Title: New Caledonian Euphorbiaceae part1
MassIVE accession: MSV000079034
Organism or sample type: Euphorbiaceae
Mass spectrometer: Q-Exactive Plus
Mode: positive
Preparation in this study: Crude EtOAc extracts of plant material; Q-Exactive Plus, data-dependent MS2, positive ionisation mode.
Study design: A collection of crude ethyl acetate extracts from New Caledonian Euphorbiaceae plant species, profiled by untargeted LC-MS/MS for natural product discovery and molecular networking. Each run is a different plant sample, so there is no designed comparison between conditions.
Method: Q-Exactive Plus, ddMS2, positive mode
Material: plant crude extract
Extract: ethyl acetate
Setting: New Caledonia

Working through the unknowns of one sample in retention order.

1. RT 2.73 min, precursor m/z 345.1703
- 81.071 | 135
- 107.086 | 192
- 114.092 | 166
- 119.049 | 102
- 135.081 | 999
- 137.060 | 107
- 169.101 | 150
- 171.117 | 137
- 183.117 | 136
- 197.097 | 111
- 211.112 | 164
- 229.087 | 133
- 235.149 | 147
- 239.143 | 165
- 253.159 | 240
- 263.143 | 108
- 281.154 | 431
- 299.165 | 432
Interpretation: Fragments with one fitting formula: 171.117 C13H15+, 169.101 C13H13+, 137.060 C8H9O2+, 135.081 C9H11O+, 114.092 C6H12NO+, 107.086 C8H11+. No confident formula. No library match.

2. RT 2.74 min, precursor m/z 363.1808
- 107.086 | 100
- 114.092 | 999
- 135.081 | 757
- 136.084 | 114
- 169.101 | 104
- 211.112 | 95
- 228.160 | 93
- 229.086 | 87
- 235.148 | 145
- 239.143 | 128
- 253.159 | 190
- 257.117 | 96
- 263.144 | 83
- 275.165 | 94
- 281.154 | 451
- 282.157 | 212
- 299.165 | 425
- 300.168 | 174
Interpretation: Fragments with one fitting formula: 169.101 C13H13+, 135.081 C9H11O+, 114.092 C6H12NO+, 107.086 C8H11+. No confident formula. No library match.

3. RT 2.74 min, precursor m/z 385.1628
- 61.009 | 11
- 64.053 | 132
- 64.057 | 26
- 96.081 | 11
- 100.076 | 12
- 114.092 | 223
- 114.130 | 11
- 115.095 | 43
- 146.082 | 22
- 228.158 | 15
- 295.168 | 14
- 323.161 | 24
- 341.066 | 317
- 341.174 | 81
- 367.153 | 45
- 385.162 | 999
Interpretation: Fragments with one fitting formula: 146.082 C6H12NO3+, 114.092 C6H12NO+. No confident formula. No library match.

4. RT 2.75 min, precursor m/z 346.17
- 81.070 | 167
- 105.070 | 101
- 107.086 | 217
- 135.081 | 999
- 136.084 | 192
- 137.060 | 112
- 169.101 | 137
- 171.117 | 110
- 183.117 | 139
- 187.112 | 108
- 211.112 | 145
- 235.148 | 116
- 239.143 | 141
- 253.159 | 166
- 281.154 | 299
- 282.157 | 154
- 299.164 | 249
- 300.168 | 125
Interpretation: Fragments with one fitting formula: 171.117 C13H15+, 169.101 C13H13+, 137.060 C8H9O2+, 135.081 C9H11O+, 107.086 C8H11+, 105.070 C8H9+, 81.070 C6H9+. No confident formula. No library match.

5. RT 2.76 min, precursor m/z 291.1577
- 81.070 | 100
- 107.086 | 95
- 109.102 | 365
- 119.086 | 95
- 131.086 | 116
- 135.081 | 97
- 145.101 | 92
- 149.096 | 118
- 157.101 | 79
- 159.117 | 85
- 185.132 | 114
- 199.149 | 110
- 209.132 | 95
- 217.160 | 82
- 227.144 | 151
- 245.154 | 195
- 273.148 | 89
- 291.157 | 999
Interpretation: Fragments with one fitting formula: 157.101 C12H13+, 149.096 C10H13O+, 135.081 C9H11O+, 119.086 C9H11+, 109.102 C8H13+, 107.086 C8H11+, 81.070 C6H9+. No confident formula. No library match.

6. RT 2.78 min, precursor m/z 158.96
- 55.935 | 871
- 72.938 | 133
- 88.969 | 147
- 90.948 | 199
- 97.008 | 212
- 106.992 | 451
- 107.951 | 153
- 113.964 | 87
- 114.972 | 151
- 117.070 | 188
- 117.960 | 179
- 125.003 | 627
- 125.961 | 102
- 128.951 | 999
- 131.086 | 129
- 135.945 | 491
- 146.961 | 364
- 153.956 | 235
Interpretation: Likely inorganic or metal-containing ion. Estimated probability 0.80.

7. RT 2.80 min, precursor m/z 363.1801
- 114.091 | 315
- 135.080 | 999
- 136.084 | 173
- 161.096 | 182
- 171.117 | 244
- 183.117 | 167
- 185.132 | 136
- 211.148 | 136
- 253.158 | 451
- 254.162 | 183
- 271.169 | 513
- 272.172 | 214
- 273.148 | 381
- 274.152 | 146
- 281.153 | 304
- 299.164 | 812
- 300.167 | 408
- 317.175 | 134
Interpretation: Fragments with one fitting formula: 171.117 C13H15+, 135.080 C9H11O+, 114.091 C6H12NO+. No confident formula. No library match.

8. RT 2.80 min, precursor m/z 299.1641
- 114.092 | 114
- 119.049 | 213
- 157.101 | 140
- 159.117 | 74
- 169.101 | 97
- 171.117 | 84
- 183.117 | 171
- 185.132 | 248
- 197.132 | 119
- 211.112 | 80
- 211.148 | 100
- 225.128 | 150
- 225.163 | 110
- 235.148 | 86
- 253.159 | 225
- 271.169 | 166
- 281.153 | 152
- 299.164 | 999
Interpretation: Fragments with one fitting formula: 171.117 C13H15+, 169.101 C13H13+, 157.101 C12H13+, 114.092 C6H12NO+. No confident formula. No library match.
